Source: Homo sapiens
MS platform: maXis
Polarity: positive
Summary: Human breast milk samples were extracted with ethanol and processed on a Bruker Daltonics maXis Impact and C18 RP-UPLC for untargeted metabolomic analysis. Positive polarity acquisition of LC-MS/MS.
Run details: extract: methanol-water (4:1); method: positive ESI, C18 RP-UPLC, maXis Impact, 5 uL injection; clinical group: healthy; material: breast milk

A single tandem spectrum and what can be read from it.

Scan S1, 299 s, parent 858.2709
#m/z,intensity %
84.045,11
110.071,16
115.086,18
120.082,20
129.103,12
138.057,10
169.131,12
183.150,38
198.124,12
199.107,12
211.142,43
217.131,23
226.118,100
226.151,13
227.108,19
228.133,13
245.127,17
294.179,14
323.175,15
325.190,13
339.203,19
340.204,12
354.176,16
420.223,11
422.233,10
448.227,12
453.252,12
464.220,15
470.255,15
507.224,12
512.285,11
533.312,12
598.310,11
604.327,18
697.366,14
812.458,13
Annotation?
By mass alone: 129.103 C6H13N2O+, 120.082 C8H10N+, 115.086 C5H11N2O+, 110.071 C5H8N3+. Commonly read as 120.082 (phenylalanine immonium), 110.071 (histidine immonium), though other structures fit.
